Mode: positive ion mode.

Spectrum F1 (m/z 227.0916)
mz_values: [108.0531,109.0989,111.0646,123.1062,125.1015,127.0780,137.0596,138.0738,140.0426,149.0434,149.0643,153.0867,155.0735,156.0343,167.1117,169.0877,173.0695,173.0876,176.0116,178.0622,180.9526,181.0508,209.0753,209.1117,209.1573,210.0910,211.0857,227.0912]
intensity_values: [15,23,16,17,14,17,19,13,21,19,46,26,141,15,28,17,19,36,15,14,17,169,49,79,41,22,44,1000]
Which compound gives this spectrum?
The ion is C11H15O5+. This scan alone may not settle the call. Elutes at 144 s.

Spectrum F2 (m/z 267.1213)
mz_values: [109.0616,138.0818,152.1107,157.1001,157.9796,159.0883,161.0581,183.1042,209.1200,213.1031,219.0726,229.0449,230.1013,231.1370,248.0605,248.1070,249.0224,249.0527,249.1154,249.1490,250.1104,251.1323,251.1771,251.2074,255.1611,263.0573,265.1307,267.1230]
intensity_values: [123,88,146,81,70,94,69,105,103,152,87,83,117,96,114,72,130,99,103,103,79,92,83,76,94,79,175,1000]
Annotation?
Ion formula probably C14H19O5+. This scan alone may not settle the call. Elutes at 145 s.

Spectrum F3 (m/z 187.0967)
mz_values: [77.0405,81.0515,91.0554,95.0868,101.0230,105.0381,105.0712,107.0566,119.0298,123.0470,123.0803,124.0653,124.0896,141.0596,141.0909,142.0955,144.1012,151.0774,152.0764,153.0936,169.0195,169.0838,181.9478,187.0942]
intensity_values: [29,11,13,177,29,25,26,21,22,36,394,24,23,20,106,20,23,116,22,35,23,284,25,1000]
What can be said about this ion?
Neutral losses: 2 H2O to 151.0774, CH2O2 to 141.0909, CH2O2 + H2O to 123.0803. Fragments with one fitting formula: 95.0868 C7H11+. Elutes at 146 s.

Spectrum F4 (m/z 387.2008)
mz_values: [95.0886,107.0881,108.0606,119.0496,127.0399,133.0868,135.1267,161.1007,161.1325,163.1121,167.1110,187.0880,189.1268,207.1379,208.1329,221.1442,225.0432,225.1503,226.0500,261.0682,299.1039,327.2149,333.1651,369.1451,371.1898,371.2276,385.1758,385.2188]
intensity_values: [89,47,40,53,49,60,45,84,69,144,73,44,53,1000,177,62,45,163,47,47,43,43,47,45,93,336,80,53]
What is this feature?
Ion formula probably C19H31O8+. Elutes at 146 s.
Possible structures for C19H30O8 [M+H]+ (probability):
  Macarangioside D, CC(C=CC1C(CO)=CC(=O)CC1(C)C)OC1OC(CO)C(O)C(O)C1O: 0.07
  Apocynoside I, CC(O)C=CC1C(COC2OC(CO)C(O)C(O)C2O)=CC(=O)CC1(C)C: 0.05
  CC1=CC(=O)C(OC2OC(CO)C(O)C(O)C2O)C(C)(C)C1C=CC(C)O: 0.04
  none of these: 0.84
Annotated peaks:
  119.0496 = C8H7O+
  127.0399 = C6H7O3+
  133.0868 = C6H13O3+
  161.1325 = C12H17+
  163.1121 = C11H15O+
  189.1268 = C13H17O+
  207.1379 = C13H19O2+
  225.1503 = C13H21O3+

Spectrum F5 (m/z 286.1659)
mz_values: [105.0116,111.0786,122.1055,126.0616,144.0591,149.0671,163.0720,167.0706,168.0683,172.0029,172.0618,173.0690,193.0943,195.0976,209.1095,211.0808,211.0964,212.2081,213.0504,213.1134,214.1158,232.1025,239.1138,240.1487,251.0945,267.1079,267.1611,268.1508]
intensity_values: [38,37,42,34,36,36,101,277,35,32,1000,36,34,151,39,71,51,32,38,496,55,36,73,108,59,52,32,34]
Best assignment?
Ion C14H24NO5+, likely [M+H]+ of C14H23NO5; structure open. Likely class: Carboxylic acids and derivatives. This scan alone may not settle the call. Elutes at 148 s.
Annotated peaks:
  167.0706 = C9H11O3+
  172.0618 = C7H10NO4+
  211.0964 = C11H15O4+ (loss of C3H9NO)
  213.1134 = C11H17O4+ (loss of C3H7NO)

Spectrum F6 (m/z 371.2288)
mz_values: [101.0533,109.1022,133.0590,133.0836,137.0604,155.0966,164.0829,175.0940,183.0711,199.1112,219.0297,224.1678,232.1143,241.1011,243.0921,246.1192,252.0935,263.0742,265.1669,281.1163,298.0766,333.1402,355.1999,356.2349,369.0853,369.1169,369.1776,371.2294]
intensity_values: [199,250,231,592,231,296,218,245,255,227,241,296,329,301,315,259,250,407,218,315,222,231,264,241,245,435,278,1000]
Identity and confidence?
Ion formula probably C16H35O9+. This scan alone may not settle the call. Much of the strong signal is not assigned to this ion. Elutes at 149 s.

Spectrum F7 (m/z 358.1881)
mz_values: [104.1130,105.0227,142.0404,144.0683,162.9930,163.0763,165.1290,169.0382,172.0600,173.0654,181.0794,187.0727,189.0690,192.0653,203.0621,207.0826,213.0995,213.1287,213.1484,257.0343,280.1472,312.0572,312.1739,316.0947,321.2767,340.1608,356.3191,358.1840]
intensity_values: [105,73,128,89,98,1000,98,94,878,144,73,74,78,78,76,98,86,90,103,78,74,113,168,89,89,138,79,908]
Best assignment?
Ion formula probably C17H28NO7+. This scan alone may not settle the call. Elutes at 150 s.
Annotated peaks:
  163.0763 = C10H11O2+
  165.1290 = C11H17O+
  172.0600 = C7H10NO4+
  189.0690 = C15H9+
  192.0653 = C10H10NO3+
  213.1287 = C15H17O+
  213.1484 = C12H21O3+
  358.1840 = C17H28NO7+ precursor

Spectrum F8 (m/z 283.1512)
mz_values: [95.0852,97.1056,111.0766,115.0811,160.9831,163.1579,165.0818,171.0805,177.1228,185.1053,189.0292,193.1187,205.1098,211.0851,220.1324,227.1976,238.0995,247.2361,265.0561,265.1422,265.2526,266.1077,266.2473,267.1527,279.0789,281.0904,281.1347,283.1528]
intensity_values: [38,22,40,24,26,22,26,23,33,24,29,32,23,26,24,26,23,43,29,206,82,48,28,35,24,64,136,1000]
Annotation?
Ion formula probably C15H23O5+. This scan alone may not settle the call. Elutes at 151 s.

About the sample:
Source: Homo sapiens
Instrument: maXis
Clinical group: deceased
Material: skin swab
Method: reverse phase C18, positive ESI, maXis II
Extract: 80% methanol
Treatment: decomposition of donor body outdoors
Dataset: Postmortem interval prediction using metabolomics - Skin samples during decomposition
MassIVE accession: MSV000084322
